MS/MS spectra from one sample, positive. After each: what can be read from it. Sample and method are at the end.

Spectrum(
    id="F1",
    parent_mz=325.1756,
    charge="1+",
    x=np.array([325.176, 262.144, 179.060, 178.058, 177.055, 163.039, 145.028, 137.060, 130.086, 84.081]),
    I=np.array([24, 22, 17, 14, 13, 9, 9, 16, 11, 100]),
    annotation=["precursor", "C15H20NO3+", "", "", "C10H9O3+", "C9H7O3+", "C9H5O2+", "C8H9O2+", "C6H12NO2+", "C5H10N+"]
)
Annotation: Best ion formula, uncertain: C16H25N2O5+. RT = 7.7 min

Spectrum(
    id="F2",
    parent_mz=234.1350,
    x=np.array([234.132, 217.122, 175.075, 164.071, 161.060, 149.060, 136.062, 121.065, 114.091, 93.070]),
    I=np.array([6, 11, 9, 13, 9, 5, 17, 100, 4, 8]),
    annotation=["", "", "", "", "", "", "C5H6N5+", "C8H9O+", "", "C7H9+"]
)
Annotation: Likely formula C11H15N5O ([M+H]+, ion C11H16N5O+). A better scan would help confirm this. RT = 7.8 min

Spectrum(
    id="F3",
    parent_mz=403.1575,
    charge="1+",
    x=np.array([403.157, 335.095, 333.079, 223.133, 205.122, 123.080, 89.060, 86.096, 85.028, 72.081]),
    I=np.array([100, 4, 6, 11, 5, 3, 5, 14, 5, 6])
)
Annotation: Neutral losses: C5H8 to 335.095. Small ions: 123.080 C8H11O+, 89.060 C4H9O2+, 86.096 C5H12N+, 85.028 C4H5O2+, 72.081 C4H10N+. Formula: undetermined. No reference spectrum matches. RT = 8.0 min

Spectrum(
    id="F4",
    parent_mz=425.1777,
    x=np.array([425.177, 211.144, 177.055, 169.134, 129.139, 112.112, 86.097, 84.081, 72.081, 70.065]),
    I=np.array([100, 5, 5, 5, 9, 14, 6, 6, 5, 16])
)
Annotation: Small ions: 169.134 C9H17N2O+, 129.139 C7H17N2+, 112.112 C7H14N+, 86.097 C5H12N+, 84.081 C5H10N+, 72.081 C4H10N+, 70.065 C4H8N+. Candidate ion formulas, none certain: C17H25N6O7+, score 0.11; C16H29N2O11+, score 0.09. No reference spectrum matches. RT = 8.0 min

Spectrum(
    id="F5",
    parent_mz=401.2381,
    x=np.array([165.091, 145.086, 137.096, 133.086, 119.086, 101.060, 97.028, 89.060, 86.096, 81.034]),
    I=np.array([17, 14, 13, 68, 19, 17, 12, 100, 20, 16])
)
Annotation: Small ions: 145.086 C7H13O3+, 137.096 C9H13O+, 133.086 C6H13O3+, 119.086 C9H11+, 101.060 C5H9O2+, 97.028 C5H5O2+, 89.060 C4H9O2+, 86.096 C5H12N+, 81.034 C5H5O+. Formula: undetermined. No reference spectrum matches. RT = 8.0 min

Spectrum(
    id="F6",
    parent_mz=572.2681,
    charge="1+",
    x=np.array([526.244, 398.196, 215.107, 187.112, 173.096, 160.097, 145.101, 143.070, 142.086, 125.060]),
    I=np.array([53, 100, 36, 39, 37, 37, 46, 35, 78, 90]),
    annotation=["", "", "C14H15O2+", "C13H15O+", "C12H13O+", "C7H14NO3+", "C11H13+", "C7H11O3+", "C7H12NO2+", "C7H9O2+"]
)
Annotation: Best ion formula, uncertain: C26H39N5NaO8+. This ion alone may not settle the call. RT = 8.1 min

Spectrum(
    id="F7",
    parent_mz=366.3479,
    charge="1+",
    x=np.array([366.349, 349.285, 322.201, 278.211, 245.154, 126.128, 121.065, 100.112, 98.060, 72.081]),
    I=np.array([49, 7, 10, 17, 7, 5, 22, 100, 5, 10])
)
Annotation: Small ions: 121.065 C8H9O+, 100.112 C6H14N+, 72.081 C4H10N+. Candidate ion formulas, none certain: C22H44N3O+, score 0.13. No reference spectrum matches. RT = 8.1 min

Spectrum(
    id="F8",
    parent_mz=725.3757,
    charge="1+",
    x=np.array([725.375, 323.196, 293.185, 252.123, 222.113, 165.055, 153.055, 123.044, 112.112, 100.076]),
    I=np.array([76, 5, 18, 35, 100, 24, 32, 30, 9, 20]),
    annotation=["precursor", "C17H27N2O4+", "C16H25N2O3+", "C13H18NO4+", "C12H16NO3+", "C9H9O3+", "C8H9O3+", "C7H7O2+", "C7H14N+", "C5H10NO+"]
)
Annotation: Best ion formula, uncertain: C38H53N4O10+. This ion alone may not settle the call. RT = 8.1 min

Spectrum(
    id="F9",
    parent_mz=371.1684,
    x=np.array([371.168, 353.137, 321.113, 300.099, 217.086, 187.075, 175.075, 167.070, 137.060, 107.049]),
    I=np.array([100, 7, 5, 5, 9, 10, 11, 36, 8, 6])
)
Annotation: Small ions: 107.049 C7H7O+. Formula: undetermined. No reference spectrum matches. RT = 8.2 min

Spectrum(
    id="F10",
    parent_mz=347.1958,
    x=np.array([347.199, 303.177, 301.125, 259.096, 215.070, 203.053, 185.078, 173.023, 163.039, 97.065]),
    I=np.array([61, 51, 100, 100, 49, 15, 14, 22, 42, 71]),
    annotation=["precursor", "", "", "C15H15O4+", "C13H11O3+", "", "", "", "C9H7O3+", "C6H9O+"]
)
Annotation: Likely formula C19H26N2O4 ([M+H]+, ion C19H27N2O4+). RT = 8.2 min

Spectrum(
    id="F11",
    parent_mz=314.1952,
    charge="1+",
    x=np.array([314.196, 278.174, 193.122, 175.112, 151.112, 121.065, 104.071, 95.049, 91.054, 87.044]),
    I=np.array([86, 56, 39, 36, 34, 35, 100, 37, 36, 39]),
    annotation=["precursor", "C16H24NO3+", "C12H17O2+", "", "C10H15O+", "C8H9O+", "C4H10NO2+", "C6H7O+", "C7H7+", "C4H7O2+"]
)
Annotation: Best ion formula, uncertain: C16H28NO5+. A better scan would help confirm this. RT = 8.3 min

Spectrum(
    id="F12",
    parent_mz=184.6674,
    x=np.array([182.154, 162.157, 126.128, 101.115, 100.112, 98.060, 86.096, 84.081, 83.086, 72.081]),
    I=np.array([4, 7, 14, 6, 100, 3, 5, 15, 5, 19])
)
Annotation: Formula: undetermined. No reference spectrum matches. RT = 8.3 min

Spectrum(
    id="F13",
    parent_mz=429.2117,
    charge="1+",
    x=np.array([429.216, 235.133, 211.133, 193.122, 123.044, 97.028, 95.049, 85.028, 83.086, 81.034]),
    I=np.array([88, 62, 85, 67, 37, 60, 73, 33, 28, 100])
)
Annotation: Small ions: 123.044 C7H7O2+, 97.028 C5H5O2+, 95.049 C6H7O+, 85.028 C4H5O2+, 83.086 C6H11+, 81.034 C5H5O+. Formula: undetermined. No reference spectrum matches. RT = 8.4 min

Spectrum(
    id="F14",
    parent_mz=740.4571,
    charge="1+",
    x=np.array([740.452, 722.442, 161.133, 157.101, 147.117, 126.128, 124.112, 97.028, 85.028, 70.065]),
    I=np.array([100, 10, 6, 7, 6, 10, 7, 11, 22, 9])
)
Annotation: Small ions: 161.133 C12H17+, 157.101 C12H13+, 147.117 C11H15+, 126.128 C8H16N+, 124.112 C8H14N+, 97.028 C5H5O2+, 85.028 C4H5O2+, 70.065 C4H8N+. Formula: undetermined. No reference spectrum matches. RT = 8.5 min

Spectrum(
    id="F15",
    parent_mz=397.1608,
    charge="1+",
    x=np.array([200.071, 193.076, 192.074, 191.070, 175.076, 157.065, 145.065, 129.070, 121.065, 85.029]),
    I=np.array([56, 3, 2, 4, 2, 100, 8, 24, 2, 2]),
    annotation=["", "", "", "", "", "C11H9O+", "C10H9O+", "C10H9+", "", ""]
)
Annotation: Best ion formula, uncertain: C21H26NaO6+. This ion alone may not settle the call. RT = 8.9 min

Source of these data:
Organism or sample type: Solanum lycopersicum
Instrument: Q Exactive
Run details: extract: methanol-water (1:1); method: Scherzo column, positive ESI, Q Exactive; material: Leaves
Study: Tomato Endophyte Positive Mode
